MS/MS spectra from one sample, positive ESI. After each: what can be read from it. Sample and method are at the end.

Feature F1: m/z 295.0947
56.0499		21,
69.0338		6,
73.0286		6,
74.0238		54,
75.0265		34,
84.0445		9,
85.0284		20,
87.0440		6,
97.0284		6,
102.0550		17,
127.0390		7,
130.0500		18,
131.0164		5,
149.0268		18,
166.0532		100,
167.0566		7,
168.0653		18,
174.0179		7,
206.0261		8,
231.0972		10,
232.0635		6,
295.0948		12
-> [M+H]+ of C10H18N2O6S; best candidate, uncertain: gamma-Glutamyl-methionine sulfoxide, C[S+]([O-])CCC(NC(=O)CCC(N)C(=O)O)C(=O)O. (p = 0.53). It comes off at 0.3 min.
Ranked candidates for C10H18N2O6S [M+H]+: gamma-Glutamyl-methionine sulfoxide, C[S+]([O-])CCC(NC(=O)CCC(N)C(=O)O)C(=O)O, p=53%; C[S+]([O-])CCC(NC(=O)C(N)CCC(=O)O)C(=O)O, p=4%; something else, p=43%

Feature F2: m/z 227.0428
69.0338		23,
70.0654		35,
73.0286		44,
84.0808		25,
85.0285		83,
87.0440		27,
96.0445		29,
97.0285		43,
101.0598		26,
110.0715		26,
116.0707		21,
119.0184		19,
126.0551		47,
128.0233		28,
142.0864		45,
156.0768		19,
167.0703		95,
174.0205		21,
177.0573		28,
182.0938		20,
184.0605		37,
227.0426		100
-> Small ions: 116.0707 C5H10NO2+, 87.0440 C4H7O2+, 85.0285 C4H5O2+, 73.0286 C3H5O2+, 70.0654 C4H8N+. It comes off at 0.3 min.

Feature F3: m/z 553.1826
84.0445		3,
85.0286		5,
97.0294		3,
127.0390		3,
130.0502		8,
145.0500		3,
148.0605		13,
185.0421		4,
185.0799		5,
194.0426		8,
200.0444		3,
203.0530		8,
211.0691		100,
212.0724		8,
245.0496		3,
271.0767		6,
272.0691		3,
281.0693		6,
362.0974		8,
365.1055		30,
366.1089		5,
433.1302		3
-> Small ions: 130.0502 C5H8NO3+, 85.0286 C4H5O2+. It comes off at 0.3 min.

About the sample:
Sample origin: Homo sapiens
MS platform: Q Exactive
Preparation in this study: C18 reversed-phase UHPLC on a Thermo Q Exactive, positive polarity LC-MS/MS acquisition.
Run details: material: feces; method: C18 RP-UHPLC, positive mode, Q Exactive
Data set: ONR HumanStudy
MassIVE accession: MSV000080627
